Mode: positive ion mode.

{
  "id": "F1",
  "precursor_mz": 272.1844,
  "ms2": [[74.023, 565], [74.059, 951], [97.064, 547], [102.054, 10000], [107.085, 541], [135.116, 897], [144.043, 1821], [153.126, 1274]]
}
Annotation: Likely 3-hydroxy-C10-homoserine lactone, CCCCCCCC(O)CC(=O)NC1CCOC1=O or a close isomer (C14H25NO4, [M+H]+). Class: Carboxylic acids and derivatives. RT = 459 s.
Peaks:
- m/z 74.023 C2H4NO2+
- m/z 74.059 C3H8NO+
- m/z 97.064 C6H9O+
- m/z 102.054 C4H8NO2+
- m/z 107.085 C8H11+
- m/z 135.116 C10H15+
- m/z 153.126 C10H17O+
Structure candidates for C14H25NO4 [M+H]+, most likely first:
- 3-hydroxy-C10-homoserine lactone, CCCCCCCC(O)CC(=O)NC1CCOC1=O (0.48)
- CCCCCCC(O)CCC(=O)NC1CCOC1=O (in silico) (0.07)
- other (0.45)

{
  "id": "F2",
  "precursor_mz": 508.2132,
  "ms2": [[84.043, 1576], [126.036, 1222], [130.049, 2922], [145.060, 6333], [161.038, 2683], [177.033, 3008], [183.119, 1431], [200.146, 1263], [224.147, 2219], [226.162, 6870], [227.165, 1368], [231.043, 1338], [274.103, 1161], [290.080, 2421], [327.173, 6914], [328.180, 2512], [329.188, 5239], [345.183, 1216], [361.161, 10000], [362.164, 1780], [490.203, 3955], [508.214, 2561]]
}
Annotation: Losses from the precursor: H2O to 490.203. Small ions: 145.060 C5H9N2O3+, 130.049 C5H8NO3+. No confident formula. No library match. RT = 481 s

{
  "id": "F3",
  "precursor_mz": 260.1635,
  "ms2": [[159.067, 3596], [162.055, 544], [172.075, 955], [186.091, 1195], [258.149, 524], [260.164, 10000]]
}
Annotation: C16H22NO2+; most likely C16H21NO2 as [M+H]+. No structure assigned. RT = 536 s.
Peaks:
- m/z 159.067 C10H9NO+•
- m/z 172.075 C11H10NO+ (C5H12O lost)
- m/z 186.091 C12H12NO+ (C4H10O lost)
- m/z 260.164 C16H22NO2+ (precursor)
Structure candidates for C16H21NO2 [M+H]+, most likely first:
- 2-(7-hydroxyheptyl)-1H-quinolin-4-one, O=c1cc(CCCCCCCO)[nH]c2ccccc12 (0.38)
- other (0.62)

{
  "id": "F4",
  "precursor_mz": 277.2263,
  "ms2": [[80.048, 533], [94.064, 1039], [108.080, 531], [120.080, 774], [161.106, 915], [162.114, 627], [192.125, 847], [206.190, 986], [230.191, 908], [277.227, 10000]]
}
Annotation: Ion formula probably C17H29N2O+. RT = 555 s.
Peaks:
- m/z 80.048 C5H6N+
- m/z 94.064 C6H8N+
- m/z 108.080 C7H10N+
- m/z 120.080 C8H10N+
- m/z 161.106 C10H13N2+
- m/z 162.114 C10H14N2+•
- m/z 192.125 C11H16N2O+•
- m/z 277.227 C17H29N2O+ (precursor)

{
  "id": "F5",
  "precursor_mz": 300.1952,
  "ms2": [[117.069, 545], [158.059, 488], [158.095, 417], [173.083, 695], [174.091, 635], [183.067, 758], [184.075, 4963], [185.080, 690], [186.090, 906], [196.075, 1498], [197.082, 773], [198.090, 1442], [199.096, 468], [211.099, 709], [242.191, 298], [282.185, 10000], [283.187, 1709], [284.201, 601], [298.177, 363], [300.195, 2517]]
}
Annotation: Losses from the precursor: H2O to 282.185. Small ions: 117.069 C9H9+. No confident formula. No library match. RT = 584 s

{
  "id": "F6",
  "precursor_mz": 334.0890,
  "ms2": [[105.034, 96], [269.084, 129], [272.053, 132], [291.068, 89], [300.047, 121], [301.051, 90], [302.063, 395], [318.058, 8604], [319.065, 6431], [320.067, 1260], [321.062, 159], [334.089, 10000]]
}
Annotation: C20H16NO2S+; most likely C20H15NO2S as [M+H]+. No structure assigned. RT = 674 s

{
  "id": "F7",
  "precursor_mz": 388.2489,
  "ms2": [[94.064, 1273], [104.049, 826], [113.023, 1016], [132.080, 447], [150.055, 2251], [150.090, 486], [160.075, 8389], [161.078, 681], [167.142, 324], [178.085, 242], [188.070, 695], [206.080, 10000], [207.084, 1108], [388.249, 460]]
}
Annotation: Small ions: 113.023 C5H5O3+, 104.049 C7H6N+, 94.064 C6H8N+. Ranked ion formulas (unconfirmed): C20H38NO4S+, score 0.14. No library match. RT = 834 s

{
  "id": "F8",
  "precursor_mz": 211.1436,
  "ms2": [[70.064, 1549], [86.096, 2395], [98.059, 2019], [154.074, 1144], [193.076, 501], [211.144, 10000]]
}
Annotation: Tentatively Cyclo(proline-leucine), CC(C)CC1NC(=O)C2CCCN2C1=O or a related isomer (C11H18N2O2, [M+H]+). RT = 895 s.
Peaks:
- m/z 70.064 C4H8N+
- m/z 86.096 C5H12N+
- m/z 98.059 C5H8NO+
- m/z 211.144 C11H19N2O2+ (precursor)
Structure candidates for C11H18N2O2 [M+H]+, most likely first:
- Cyclo(proline-leucine), CC(C)CC1NC(=O)C2CCCN2C1=O (0.41)
- other (0.59)

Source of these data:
Organism or sample type: Burkholderia thailandensis
Mass spectrometer: impact II
Sample metadata: extract: ethyl acetate (100%); material: bacterial culture extract
